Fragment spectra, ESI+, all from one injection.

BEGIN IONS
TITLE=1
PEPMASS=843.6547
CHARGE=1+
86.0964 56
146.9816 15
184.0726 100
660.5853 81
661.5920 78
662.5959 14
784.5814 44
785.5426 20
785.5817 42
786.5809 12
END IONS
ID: Ion formula probably C45H93N2NaO8P+. RT 14.5 min.
Peaks:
- 86.0964 = C5H12N+
- 146.9816 = C2H5NaO4P+
- 784.5814 = C42H84NNaO8P+
- 785.5817 = C41H83N2NaO8P+

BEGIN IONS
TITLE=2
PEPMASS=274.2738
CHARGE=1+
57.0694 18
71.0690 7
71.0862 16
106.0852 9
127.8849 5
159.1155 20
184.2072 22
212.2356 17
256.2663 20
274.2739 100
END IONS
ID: Composition C16H36NO2+; not identified further. RT 14.6 min.

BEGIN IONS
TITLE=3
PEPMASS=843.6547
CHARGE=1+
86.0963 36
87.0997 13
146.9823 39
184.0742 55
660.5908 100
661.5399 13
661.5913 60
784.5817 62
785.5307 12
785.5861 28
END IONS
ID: C45H93N2NaO8P+; most likely C45H93N2O8P as [M+Na]+. No structure assigned. RT 14.6 min.
Peaks:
- 86.0963 = C5H12N+
- 146.9823 = C2H5NaO4P+
- 784.5817 = C42H84NNaO8P+

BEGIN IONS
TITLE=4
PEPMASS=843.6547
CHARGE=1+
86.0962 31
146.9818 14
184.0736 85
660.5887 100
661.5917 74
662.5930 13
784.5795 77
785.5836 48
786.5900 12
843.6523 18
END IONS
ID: C45H93N2NaO8P+; most likely C45H93N2O8P as [M+Na]+. No structure assigned. RT 14.5 min.
Peaks:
- 86.0962 = C5H12N+
- 146.9818 = C2H5NaO4P+
- 784.5795 = C42H84NNaO8P+
- 843.6523 = C45H93N2NaO8P+ precursor

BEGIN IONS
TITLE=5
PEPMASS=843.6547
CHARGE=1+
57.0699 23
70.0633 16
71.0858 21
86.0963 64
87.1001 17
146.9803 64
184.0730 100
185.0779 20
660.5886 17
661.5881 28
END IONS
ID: Ion formula probably C45H93N2NaO8P+. A better scan would help confirm this. RT 14.7 min.
Peaks:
- 57.0699 = C4H9+
- 71.0858 = C5H11+
- 86.0963 = C5H12N+

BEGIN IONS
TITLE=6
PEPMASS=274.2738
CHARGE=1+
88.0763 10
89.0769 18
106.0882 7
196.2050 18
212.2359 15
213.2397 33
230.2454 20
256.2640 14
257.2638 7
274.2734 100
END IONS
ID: Composition C16H36NO2+; not identified further. RT 14.2 min.

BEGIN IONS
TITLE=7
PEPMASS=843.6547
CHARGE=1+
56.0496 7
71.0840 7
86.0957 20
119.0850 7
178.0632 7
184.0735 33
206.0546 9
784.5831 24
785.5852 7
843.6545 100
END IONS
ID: Ion formula probably C45H93N2NaO8P+. A better scan would help confirm this. RT 14.4 min.
Peaks:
- 56.0496 = C3H6N+
- 86.0957 = C5H12N+
- 119.0850 = C9H11+
- 206.0546 = C5H14NNaO4P+
- 784.5831 = C42H84NNaO8P+
- 843.6545 = C45H93N2NaO8P+ precursor

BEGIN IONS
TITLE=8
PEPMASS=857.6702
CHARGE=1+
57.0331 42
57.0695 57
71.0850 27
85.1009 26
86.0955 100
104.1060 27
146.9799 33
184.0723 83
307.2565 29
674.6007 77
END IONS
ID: Ion formula probably C46H95N2NaO8P+. This ion alone may not settle the call. RT 14.6 min.
Peaks:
- 57.0331 = C3H5O+
- 57.0695 = C4H9+
- 71.0850 = C5H11+
- 85.1009 = C6H13+
- 86.0955 = C5H12N+
- 104.1060 = C5H14NO+

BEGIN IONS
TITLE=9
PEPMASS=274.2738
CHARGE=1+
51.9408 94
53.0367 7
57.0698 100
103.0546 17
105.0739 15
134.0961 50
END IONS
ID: Composition C16H36NO2+; not identified further. RT 14.6 min.

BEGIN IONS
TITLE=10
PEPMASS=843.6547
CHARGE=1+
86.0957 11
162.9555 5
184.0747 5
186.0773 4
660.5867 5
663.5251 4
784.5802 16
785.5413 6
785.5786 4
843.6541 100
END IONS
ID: C45H93N2NaO8P+; most likely C45H93N2O8P as [M+Na]+. No structure assigned. A better scan would help confirm this. RT 14.5 min.
Peaks:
- 86.0957 = C5H12N+
- 784.5802 = C42H84NNaO8P+
- 785.5786 = C41H83N2NaO8P+
- 843.6541 = C45H93N2NaO8P+ precursor

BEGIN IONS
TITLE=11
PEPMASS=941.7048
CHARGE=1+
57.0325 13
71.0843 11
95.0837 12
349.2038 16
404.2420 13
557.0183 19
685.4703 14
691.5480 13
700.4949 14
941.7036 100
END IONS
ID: No formula scored well. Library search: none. RT 14.2 min.

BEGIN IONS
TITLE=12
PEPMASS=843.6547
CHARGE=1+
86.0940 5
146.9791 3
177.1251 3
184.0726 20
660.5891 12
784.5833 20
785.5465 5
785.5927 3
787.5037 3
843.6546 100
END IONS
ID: Ion formula probably C45H93N2NaO8P+. A better scan would help confirm this. RT 14.5 min.
Peaks:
- 177.1251 = C10H18NaO+
- 784.5833 = C42H84NNaO8P+
- 843.6546 = C45H93N2NaO8P+ precursor

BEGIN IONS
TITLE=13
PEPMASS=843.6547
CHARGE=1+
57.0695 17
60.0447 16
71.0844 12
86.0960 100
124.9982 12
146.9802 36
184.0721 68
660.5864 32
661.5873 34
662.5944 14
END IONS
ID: C45H93N2NaO8P+; most likely C45H93N2O8P as [M+Na]+. No structure assigned. RT 14.6 min.
Peaks:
- 57.0695 = C4H9+
- 60.0447 = C2H6NO+
- 86.0960 = C5H12N+
- 124.9982 = C4HN2O3+

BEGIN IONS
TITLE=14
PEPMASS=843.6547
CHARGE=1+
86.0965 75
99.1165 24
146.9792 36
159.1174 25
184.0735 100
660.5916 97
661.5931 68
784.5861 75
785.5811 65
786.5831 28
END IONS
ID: Ion formula probably C45H93N2NaO8P+. RT 14.7 min.
Peaks:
- 86.0965 = C5H12N+
- 99.1165 = C7H15+
- 159.1174 = C12H15+
- 784.5861 = C42H84NNaO8P+
- 785.5811 = C41H83N2NaO8P+

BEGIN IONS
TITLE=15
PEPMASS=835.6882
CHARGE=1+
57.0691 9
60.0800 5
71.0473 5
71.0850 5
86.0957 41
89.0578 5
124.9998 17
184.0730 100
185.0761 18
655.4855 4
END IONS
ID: Composition C46H96N2O8P+; not identified further. Class: Glycerophospholipids. RT 14.7 min.
Peaks:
- 57.0691 = C4H9+
- 60.0800 = C3H10N+
- 71.0850 = C5H11+
- 86.0957 = C5H12N+
- 124.9998 = C2H6O4P+

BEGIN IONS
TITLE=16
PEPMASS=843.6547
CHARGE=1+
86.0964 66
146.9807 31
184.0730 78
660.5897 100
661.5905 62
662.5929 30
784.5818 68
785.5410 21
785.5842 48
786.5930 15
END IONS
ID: C45H93N2NaO8P+; most likely C45H93N2O8P as [M+Na]+. No structure assigned. RT 14.6 min.
Peaks:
- 86.0964 = C5H12N+
- 784.5818 = C42H84NNaO8P+

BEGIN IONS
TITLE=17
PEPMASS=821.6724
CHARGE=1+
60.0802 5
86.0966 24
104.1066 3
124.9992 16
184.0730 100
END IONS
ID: Ion formula probably C45H94N2O8P+. RT 14.7 min.
Peaks:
- 60.0802 = C3H10N+
- 86.0966 = C5H12N+
- 124.9992 = C2H6O4P+

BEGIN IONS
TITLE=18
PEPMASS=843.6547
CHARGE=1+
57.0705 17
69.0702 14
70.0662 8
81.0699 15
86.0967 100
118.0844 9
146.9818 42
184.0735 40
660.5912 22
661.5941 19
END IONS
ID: C45H93N2NaO8P+; most likely C45H93N2O8P as [M+Na]+. No structure assigned. RT 14.4 min.
Peaks:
- 57.0705 = C4H9+
- 69.0702 = C5H9+
- 81.0699 = C6H9+
- 86.0967 = C5H12N+
- 146.9818 = C2H5NaO4P+

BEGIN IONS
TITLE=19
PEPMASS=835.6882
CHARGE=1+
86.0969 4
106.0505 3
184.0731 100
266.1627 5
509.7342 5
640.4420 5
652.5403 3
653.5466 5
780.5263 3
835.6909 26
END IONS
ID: Ion formula probably C46H96N2O8P+. RT 14.7 min.
Peaks:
- 653.5466 = C36H78O7P+
- 835.6909 = C46H96N2O8P+ precursor

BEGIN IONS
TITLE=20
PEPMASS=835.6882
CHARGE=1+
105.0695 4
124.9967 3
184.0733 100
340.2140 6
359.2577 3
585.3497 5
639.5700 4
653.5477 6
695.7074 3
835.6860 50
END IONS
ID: Ion formula probably C46H96N2O8P+. RT 14.6 min.
Peaks:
- 105.0695 = C8H9+
- 653.5477 = C36H78O7P+
- 835.6860 = C46H96N2O8P+ precursor

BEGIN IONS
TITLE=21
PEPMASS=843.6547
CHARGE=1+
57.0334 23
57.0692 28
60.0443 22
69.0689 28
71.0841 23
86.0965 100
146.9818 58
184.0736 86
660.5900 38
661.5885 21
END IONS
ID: C45H93N2NaO8P+; most likely C45H93N2O8P as [M+Na]+. No structure assigned. RT 14.5 min.
Peaks:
- 57.0334 = C3H5O+
- 57.0692 = C4H9+
- 60.0443 = C2H6NO+
- 69.0689 = C5H9+
- 86.0965 = C5H12N+
- 146.9818 = C2H5NaO4P+

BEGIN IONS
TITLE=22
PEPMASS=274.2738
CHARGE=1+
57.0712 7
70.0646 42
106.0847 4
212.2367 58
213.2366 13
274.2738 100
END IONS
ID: Tentatively Lauryldiethanolamine, CCCCCCCCCCCCN(CCO)CCO or a related isomer (C16H35NO2, [M+H]+). RT 14.2 min.
Structure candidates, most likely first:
- Lauryldiethanolamine, CCCCCCCCCCCCN(CCO)CCO as [M+H]+: 0.48
- Ethyl myristate, CCCCCCCCCCCCCC(=O)OCC as [M+NH4]+: 0.11
- none of these: 0.41
Peaks:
- 70.0646 = C4H8N+
- 212.2367 = C14H30N+
- 274.2738 = C16H36NO2+ precursor

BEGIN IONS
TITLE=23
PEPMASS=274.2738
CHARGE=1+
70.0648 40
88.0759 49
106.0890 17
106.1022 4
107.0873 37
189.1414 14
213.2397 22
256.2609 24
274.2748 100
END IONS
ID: Composition C16H36NO2+; not identified further. RT 14.3 min.

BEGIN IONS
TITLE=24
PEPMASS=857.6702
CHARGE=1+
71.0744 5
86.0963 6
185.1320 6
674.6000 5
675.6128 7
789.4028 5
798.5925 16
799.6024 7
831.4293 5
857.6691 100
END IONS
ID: Composition C46H95N2NaO8P+; not identified further. This ion alone may not settle the call. RT 14.5 min.

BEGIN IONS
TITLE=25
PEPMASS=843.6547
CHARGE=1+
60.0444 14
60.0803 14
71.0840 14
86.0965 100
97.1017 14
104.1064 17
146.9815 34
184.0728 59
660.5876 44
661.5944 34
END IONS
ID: C45H93N2NaO8P+; most likely C45H93N2O8P as [M+Na]+. No structure assigned. RT 14.5 min.
Peaks:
- 60.0444 = C2H6NO+
- 60.0803 = C3H10N+
- 86.0965 = C5H12N+
- 97.1017 = C7H13+
- 104.1064 = C5H14NO+
- 146.9815 = C2H5NaO4P+

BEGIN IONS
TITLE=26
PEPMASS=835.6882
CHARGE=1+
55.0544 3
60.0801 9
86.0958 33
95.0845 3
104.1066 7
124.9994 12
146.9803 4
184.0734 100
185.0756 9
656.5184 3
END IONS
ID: Composition C46H96N2O8P+; not identified further. Class: Glycerophospholipids. RT 14.5 min.
Peaks:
- 60.0801 = C3H10N+
- 86.0958 = C5H12N+
- 104.1066 = C5H14NO+
- 124.9994 = C2H6O4P+

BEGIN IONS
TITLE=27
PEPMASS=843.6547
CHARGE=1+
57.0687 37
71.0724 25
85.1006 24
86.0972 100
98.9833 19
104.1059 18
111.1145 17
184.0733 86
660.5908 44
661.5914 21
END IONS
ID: C45H93N2NaO8P+; most likely C45H93N2O8P as [M+Na]+. No structure assigned. A better scan would help confirm this. RT 14.6 min.
Peaks:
- 85.1006 = C6H13+
- 86.0972 = C5H12N+

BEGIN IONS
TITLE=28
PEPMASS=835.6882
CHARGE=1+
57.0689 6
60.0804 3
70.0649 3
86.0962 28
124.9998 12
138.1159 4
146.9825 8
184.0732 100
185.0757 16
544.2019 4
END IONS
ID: Composition C46H96N2O8P+; not identified further. Class: Glycerophospholipids. RT 14.6 min.
Peaks:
- 57.0689 = C4H9+
- 86.0962 = C5H12N+
- 124.9998 = C2H6O4P+

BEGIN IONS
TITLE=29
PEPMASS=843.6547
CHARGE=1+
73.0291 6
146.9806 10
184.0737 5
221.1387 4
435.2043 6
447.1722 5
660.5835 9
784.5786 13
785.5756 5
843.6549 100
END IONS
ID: C45H93N2NaO8P+; most likely C45H93N2O8P as [M+Na]+. No structure assigned. A better scan would help confirm this. RT 14.6 min.
Peaks:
- 73.0291 = C3H5O2+
- 784.5786 = C42H84NNaO8P+
- 785.5756 = C41H83N2NaO8P+
- 843.6549 = C45H93N2NaO8P+ precursor

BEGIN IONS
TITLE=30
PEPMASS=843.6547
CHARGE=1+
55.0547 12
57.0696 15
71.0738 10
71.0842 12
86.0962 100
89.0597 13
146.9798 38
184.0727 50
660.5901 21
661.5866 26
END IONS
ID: C45H93N2NaO8P+; most likely C45H93N2O8P as [M+Na]+. No structure assigned. RT 14.6 min.
Peaks:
- 55.0547 = C4H7+
- 57.0696 = C4H9+
- 86.0962 = C5H12N+

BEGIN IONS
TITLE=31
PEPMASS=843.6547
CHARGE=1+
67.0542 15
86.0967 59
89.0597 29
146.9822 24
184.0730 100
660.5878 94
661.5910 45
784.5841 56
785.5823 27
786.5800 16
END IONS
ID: Ion formula probably C45H93N2NaO8P+. RT 14.7 min.
Peaks:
- 67.0542 = C5H7+
- 86.0967 = C5H12N+
- 146.9822 = C2H5NaO4P+
- 660.5878 = C40H79NNaO4+
- 784.5841 = C42H84NNaO8P+

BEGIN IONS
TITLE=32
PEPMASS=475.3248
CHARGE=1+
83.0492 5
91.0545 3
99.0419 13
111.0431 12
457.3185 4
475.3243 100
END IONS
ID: Small ions: 91.0545 C7H7+, 83.0492 C5H7O+. No formula scored well. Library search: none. RT 14.3 min.

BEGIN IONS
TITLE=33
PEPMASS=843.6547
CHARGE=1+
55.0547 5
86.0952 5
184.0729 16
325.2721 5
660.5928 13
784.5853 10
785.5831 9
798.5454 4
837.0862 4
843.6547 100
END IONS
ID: Ion formula probably C45H93N2NaO8P+. A better scan would help confirm this. RT 14.5 min.
Peaks:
- 55.0547 = C4H7+
- 784.5853 = C42H84NNaO8P+
- 843.6547 = C45H93N2NaO8P+ precursor

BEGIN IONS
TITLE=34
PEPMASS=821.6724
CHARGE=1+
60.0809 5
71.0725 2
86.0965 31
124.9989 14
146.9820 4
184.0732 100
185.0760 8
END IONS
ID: Ion formula probably C45H94N2O8P+. RT 14.5 min.
Peaks:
- 60.0809 = C3H10N+
- 86.0965 = C5H12N+

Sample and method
Sample origin: Tunicata
Instrument: 6545 Q-TOF LC/MS
Preparation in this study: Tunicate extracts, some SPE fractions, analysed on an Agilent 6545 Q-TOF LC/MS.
Material: tunicate
Method: Agilent 6545 Q-TOF LC/MS
Data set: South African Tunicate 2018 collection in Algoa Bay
